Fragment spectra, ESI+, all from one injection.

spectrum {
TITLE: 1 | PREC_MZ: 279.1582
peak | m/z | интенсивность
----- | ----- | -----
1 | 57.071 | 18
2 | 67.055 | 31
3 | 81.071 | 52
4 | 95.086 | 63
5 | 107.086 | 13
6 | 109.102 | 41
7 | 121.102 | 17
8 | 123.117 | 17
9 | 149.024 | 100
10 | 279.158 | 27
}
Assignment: By mass alone: 123.117 C9H15+, 121.102 C9H13+, 109.102 C8H13+, 107.086 C8H11+, 95.086 C7H11+, 81.071 C6H9+, 67.055 C5H7+, 57.071 C4H9+. No formula scored well. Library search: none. It comes off at 834 s.

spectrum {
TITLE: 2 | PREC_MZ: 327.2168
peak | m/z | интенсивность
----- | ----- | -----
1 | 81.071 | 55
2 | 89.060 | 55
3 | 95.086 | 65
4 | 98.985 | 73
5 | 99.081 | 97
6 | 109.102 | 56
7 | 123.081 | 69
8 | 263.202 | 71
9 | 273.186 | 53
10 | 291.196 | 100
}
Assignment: Tentative composition C18H31O5+. Confidence 0.63. It comes off at 834 s.
Assigned peaks: m/z 291.196 C18H27O3+ (2 H2O lost); m/z 273.186 C18H25O2+ (3 H2O lost); m/z 263.202 C17H27O2+ (CH2O2 + H2O lost); m/z 123.081 C8H11O+; m/z 109.102 C8H13+; m/z 99.081 C6H11O+; m/z 95.086 C7H11+; m/z 81.071 C6H9+

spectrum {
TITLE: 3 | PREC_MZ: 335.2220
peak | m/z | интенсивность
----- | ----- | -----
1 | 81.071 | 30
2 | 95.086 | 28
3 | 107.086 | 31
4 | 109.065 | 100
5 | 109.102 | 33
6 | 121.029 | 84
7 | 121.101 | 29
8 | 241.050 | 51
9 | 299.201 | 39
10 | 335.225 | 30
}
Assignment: Ion C20H31O4+, likely [M+H]+ of C20H30O4; structure open. Confidence 0.86. It comes off at 834 s.
Assigned peaks: m/z 335.225 C20H31O4+ precursor; m/z 299.201 C20H27O2+ (2 H2O lost); m/z 121.101 C9H13+; m/z 121.029 C7H5O2+; m/z 109.102 C8H13+; m/z 109.065 C7H9O+; m/z 107.086 C8H11+; m/z 95.086 C7H11+; m/z 81.071 C6H9+

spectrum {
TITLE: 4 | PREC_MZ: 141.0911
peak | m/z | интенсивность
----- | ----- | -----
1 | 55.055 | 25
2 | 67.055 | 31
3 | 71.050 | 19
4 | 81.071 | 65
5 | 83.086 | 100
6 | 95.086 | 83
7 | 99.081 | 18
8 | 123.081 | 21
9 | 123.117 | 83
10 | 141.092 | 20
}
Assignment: Ion C8H13O2+, likely [M+H]+ of C8H12O2; structure open. Confidence 0.80. It comes off at 835 s.
Assigned peaks: m/z 141.092 C8H13O2+ precursor; m/z 123.081 C8H11O+ (H2O lost); m/z 99.081 C6H11O+ (C2H2O lost); m/z 95.086 C7H11+ (CH2O2 lost); m/z 83.086 C6H11+ (C2H2O2 lost); m/z 81.071 C6H9+ (C2H4O2 lost); m/z 71.050 C4H7O+ (C4H6O lost); m/z 67.055 C5H7+ (C3H6O2 lost); m/z 55.055 C4H7+ (C4H6O2 lost)

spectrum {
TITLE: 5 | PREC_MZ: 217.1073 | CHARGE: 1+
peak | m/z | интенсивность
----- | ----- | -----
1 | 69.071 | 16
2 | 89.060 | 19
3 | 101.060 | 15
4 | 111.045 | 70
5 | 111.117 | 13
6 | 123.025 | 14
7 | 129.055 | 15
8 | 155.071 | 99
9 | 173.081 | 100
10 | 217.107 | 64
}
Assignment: Ion C10H17O5+, likely [M+H]+ of C10H16O5; structure open. Confidence 0.71. It comes off at 836 s.
Assigned peaks: m/z 217.107 C10H17O5+ precursor; m/z 173.081 C8H13O4+ (C2H4O lost); m/z 155.071 C8H11O3+ (C2H6O2 lost); m/z 129.055 C6H9O3+ (C4H8O2 lost); m/z 111.117 C8H15+ (C2H2O5 lost); m/z 111.045 C6H7O2+ (C4H10O3 lost); m/z 101.060 C5H9O2+ (C5H8O3 lost); m/z 89.060 C4H9O2+ (C6H8O3 lost); m/z 69.071 C5H9+ (C5H8O5 lost)
Possible structures (probability): Lactone G (AA-DEG), O=C1CCCCC(=O)OCCOCCO1 as [M+H]+, p=0.30; bis(2-hydroxyethyl) hexanedioate, O=C(CCCCC(=O)OCCO)OCCO as [M+H-H2O]+, p=0.10; 6-[2-(2-hydroxyethoxy)ethoxy]-6-oxohexanoic acid, O=C(O)CCCCC(=O)OCCOCCO as [M+H-H2O]+, p=0.09; other, p=0.51

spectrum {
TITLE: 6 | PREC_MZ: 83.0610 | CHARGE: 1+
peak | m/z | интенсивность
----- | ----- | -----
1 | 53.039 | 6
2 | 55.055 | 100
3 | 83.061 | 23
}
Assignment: Ion C4H7N2+, likely [M+H]+ of C4H6N2; structure open. It comes off at 837 s.

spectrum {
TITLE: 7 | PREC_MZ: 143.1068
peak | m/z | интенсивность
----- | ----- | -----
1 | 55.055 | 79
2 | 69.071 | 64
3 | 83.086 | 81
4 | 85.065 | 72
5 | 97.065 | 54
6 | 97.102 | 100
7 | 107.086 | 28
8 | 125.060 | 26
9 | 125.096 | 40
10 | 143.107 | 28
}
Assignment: Ion C8H15O2+, likely [M+H]+ of C8H14O2; structure open. Confidence 0.83. It comes off at 837 s.
Assigned peaks: m/z 143.107 C8H15O2+ precursor; m/z 125.096 C8H13O+ (H2O lost); m/z 107.086 C8H11+ (2 H2O lost); m/z 97.102 C7H13+ (CH2O2 lost); m/z 97.065 C6H9O+ (C2H6O lost); m/z 85.065 C5H9O+ (C3H6O lost); m/z 83.086 C6H11+ (C2H4O2 lost); m/z 69.071 C5H9+ (C3H6O2 lost); m/z 55.055 C4H7+ (C4H8O2 lost)

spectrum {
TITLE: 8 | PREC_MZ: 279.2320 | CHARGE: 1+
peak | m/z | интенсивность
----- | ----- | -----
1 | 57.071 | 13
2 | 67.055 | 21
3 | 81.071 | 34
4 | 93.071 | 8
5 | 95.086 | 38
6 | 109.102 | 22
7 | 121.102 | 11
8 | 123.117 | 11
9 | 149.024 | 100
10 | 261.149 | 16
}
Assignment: The ion is C18H31O2+. Class: Fatty Acyls. Confidence 1.00. It comes off at 841 s.
Assigned peaks: m/z 123.117 C9H15+ (C9H16O2 lost); m/z 121.102 C9H13+ (C9H18O2 lost); m/z 109.102 C8H13+ (C10H18O2 lost); m/z 95.086 C7H11+ (C11H20O2 lost); m/z 93.071 C7H9+ (C11H22O2 lost); m/z 81.071 C6H9+ (C12H22O2 lost); m/z 67.055 C5H7+; m/z 57.071 C4H9+

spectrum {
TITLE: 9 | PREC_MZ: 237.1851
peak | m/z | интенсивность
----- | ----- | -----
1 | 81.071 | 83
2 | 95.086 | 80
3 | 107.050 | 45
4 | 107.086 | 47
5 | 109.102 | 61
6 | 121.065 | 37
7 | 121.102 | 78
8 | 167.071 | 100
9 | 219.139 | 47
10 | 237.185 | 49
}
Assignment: The ion is C15H25O2+. Confidence 1.00. It comes off at 843 s.
Assigned peaks: m/z 237.185 C15H25O2+ precursor; m/z 121.102 C9H13+ (C6H12O2 lost); m/z 121.065 C8H9O+ (C7H16O lost); m/z 109.102 C8H13+ (C7H12O2 lost); m/z 107.086 C8H11+ (C7H14O2 lost); m/z 107.050 C7H7O+ (C8H18O lost); m/z 95.086 C7H11+ (C8H14O2 lost); m/z 81.071 C6H9+ (C9H16O2 lost)

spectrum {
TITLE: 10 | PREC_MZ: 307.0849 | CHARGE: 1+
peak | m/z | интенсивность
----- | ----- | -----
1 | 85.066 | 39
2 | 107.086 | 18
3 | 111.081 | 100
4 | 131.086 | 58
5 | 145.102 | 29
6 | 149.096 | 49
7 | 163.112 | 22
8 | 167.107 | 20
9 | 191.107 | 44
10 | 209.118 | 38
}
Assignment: Tentative composition C12H19O7S+. Confidence 0.63. It comes off at 846 s.
Assigned peaks: m/z 209.118 C12H17O3+ (H2O4S lost); m/z 167.107 C10H15O2+ (C2H4O5S lost); m/z 163.112 C11H15O+ (CH4O6S lost); m/z 149.096 C10H13O+ (C2H6O6S lost); m/z 145.102 C11H13+ (CH6O7S lost); m/z 131.086 C10H11+ (C2H8O7S lost); m/z 111.081 C7H11O+ (C5H8O6S lost); m/z 107.086 C8H11+ (C4H8O7S lost); m/z 85.066 C5H9O+

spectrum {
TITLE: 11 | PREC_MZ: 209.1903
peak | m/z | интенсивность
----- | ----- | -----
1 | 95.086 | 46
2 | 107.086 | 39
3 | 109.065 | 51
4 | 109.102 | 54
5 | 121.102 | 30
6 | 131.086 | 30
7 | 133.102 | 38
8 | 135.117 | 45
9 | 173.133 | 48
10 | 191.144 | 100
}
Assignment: Ion C14H25O+, likely [M+H]+ of C14H24O; structure open. Confidence 0.89. It comes off at 848 s.
Assigned peaks: m/z 135.117 C10H15+ (C4H10O lost); m/z 121.102 C9H13+ (C5H12O lost); m/z 109.102 C8H13+ (C6H12O lost); m/z 109.065 C7H9O+ (C7H16 lost); m/z 107.086 C8H11+ (C6H14O lost); m/z 95.086 C7H11+ (C7H14O lost)

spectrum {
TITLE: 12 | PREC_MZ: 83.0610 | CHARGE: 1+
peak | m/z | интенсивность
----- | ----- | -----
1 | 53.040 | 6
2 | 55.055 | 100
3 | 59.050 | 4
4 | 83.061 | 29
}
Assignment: Ion C4H7N2+, likely [M+H]+ of C4H6N2; structure open. It comes off at 852 s.

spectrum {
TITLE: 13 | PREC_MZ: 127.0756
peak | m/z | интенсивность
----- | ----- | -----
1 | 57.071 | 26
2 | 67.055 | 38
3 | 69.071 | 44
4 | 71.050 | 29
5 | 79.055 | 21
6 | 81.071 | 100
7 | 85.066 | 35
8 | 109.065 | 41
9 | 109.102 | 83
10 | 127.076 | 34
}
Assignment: Ion C7H11O2+, likely [M+H]+ of C7H10O2; structure open. Confidence 0.87. It comes off at 853 s.
Assigned peaks: m/z 127.076 C7H11O2+ precursor; m/z 109.065 C7H9O+ (H2O lost); m/z 85.066 C5H9O+ (C2H2O lost); m/z 81.071 C6H9+ (CH2O2 lost); m/z 79.055 C6H7+ (CH4O2 lost); m/z 71.050 C4H7O+ (C3H4O lost); m/z 69.071 C5H9+ (C2H2O2 lost); m/z 67.055 C5H7+ (C2H4O2 lost); m/z 57.071 C4H9+ (C3H2O2 lost)

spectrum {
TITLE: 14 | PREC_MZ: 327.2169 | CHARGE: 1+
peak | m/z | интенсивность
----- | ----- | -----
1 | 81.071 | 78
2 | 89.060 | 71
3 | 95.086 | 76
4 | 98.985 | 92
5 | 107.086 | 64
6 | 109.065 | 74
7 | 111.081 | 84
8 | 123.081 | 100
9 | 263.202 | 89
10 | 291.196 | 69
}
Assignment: Tentative composition C18H31O5+. Confidence 0.86. It comes off at 853 s.
Assigned peaks: m/z 291.196 C18H27O3+ (2 H2O lost); m/z 263.202 C17H27O2+ (CH2O2 + H2O lost); m/z 123.081 C8H11O+; m/z 111.081 C7H11O+; m/z 109.065 C7H9O+; m/z 107.086 C8H11+; m/z 95.086 C7H11+; m/z 81.071 C6H9+

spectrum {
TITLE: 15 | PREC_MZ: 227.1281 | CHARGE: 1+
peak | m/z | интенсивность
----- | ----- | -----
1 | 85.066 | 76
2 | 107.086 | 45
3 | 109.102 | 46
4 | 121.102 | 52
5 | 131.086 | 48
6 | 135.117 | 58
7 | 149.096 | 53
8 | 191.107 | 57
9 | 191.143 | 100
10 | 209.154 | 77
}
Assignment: Ion C12H19O4+, likely [M+H]+ of C12H18O4; structure open. Confidence 0.77. It comes off at 854 s.
Assigned peaks: m/z 191.107 C12H15O2+ (2 H2O lost); m/z 149.096 C10H13O+ (C2H6O3 lost); m/z 135.117 C10H15+ (C2H4O4 lost); m/z 131.086 C10H11+ (C2H8O4 lost); m/z 121.102 C9H13+ (C3H6O4 lost); m/z 109.102 C8H13+ (C4H6O4 lost); m/z 107.086 C8H11+ (C4H8O4 lost); m/z 85.066 C5H9O+ (C7H10O3 lost)

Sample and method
Organism: Mus musculus
MS platform: Q-Exactive
Study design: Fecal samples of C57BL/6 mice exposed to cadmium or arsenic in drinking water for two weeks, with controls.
This injection: method: nanoLC Q-Exactive positive DDA; material: feces; medium: drinking water; time: 2 weeks exposure; strain: C57BL/6
Data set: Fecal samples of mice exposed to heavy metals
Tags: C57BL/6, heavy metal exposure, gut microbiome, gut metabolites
